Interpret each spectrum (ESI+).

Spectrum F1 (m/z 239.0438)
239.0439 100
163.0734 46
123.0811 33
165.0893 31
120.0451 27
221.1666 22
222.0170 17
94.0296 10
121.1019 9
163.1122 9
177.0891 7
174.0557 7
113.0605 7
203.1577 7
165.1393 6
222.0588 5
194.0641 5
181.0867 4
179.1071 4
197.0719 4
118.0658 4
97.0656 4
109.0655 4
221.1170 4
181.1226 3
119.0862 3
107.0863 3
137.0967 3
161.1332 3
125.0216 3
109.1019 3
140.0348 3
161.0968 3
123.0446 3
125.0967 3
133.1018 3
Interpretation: Composition C11H8N2NaO3+; not identified further. Another ion of the same compound would help confirm this. Retention time: 235 s.

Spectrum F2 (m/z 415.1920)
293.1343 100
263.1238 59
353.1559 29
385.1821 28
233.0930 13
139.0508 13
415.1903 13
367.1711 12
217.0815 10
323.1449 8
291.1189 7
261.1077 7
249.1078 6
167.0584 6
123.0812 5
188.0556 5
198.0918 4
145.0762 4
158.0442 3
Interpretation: Tentative composition C14H28N6NaO7+. (p = 0.58). Retention time: 237 s.
Peaks: 415.1903: C14H28N6NaO7+ precursor; 385.1821: C13H26N6NaO6+ (loss of CH2O); 367.1711: C13H24N6NaO5+ (loss of CH4O2); 353.1559: C12H22N6NaO5+ (loss of C2H6O2); 323.1449: C11H20N6NaO4+ (loss of C3H8O3); 263.1238: C9H16N6NaO2+ (loss of C5H12O5); 261.1077: C8H18N2NaO6+ (loss of C6H10N4O); 233.0930: C12H13N2O3+ (loss of C2H15N4NaO4); 139.0508: C6H7N2O2+; 123.0812: C8H11O+
Chance of each structure for C14H28N6O7 [M+Na]+: 0.12 COCOCN(CO)c1nc(N(CO)COC)nc(N(COC)COC)n1; 0.09 COCN(CO)c1nc(N(COC)COC)nc(N(COC)COCO)n1 (in silico); 0.79 other

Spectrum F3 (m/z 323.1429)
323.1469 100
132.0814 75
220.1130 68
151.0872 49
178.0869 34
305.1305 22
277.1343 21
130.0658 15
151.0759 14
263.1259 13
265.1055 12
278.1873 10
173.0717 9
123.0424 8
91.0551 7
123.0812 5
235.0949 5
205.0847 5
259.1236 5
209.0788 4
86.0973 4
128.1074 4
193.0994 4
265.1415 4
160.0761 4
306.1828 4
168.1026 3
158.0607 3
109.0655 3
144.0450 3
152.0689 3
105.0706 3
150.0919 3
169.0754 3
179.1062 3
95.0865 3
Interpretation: Fragments with one fitting formula: 151.0872 C8H11N2O+, 132.0814 C9H10N+, 130.0658 C9H8N+, 128.1074 C7H14NO+, 123.0812 C8H11O+, 91.0551 C7H7+, 86.0973 C5H12N+. Often a marker: 130.0658 (indole methylene); isomers are possible. Ranked ion formulas (unconfirmed): C16H23N2O3S+ (61% of fragment height). Retention time: 237 s.

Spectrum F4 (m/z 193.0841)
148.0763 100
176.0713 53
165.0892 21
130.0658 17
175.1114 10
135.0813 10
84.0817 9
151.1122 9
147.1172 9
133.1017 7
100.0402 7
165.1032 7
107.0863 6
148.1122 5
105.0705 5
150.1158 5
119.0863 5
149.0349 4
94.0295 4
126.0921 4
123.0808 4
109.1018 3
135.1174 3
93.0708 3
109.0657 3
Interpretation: Tentative composition C9H14NaO3+. The call may need more than this one scan. Retention time: 238 s.

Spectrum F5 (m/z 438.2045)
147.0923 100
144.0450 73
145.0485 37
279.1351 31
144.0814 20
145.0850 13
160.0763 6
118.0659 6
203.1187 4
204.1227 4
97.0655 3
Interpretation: Fragments with one fitting formula: 147.0923 C9H11N2+, 144.0814 C10H10N+, 118.0659 C8H8N+. Ranked ion formulas (unconfirmed): C24H28N3O5+ (88% of fragment height). Retention time: 238 s.

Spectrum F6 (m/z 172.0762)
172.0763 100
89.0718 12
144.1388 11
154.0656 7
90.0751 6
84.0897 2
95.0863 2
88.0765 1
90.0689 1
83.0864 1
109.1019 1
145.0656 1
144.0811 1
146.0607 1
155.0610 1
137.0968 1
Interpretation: Tentative composition C11H10NO+. The call may need more than this one scan. Retention time: 238 s.

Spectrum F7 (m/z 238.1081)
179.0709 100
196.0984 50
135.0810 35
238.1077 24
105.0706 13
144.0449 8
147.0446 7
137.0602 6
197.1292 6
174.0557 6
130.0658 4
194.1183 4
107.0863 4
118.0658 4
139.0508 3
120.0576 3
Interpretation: C12H16NO4+; most likely C12H15NO4 as [M+H]+. No structure assigned. (p = 0.83). Retention time: 239 s.
Peaks: 238.1077: C12H16NO4+ precursor; 196.0984: C10H14NO3+ (loss of C2H2O); 179.0709: C10H11O3+ (loss of C2H5NO); 174.0557: C10H8NO2+ (loss of C2H8O2); 147.0446: C9H7O2+ (loss of C3H9NO2); 144.0449: C9H6NO+ (loss of C3H10O3); 137.0602: C8H9O2+ (loss of C4H7NO2); 135.0810: C9H11O+ (loss of C3H5NO3); 130.0658: C9H8N+ (loss of C3H8O4); 105.0706: C8H9+ (loss of C4H7NO4)

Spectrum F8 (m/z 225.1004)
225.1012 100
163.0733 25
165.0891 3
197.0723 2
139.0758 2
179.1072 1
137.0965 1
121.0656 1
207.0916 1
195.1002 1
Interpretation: Tentative composition C12H14N2NaO+. Another ion of the same compound would help confirm this. Retention time: 239 s.

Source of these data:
Listed for the study as a whole: Epicoccum, Bacillus
Mass spectrometer: Q Exactive
Preparation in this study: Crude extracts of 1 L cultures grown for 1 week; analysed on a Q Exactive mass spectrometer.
Time: 1 week
Material: crude extract of culture
Dataset: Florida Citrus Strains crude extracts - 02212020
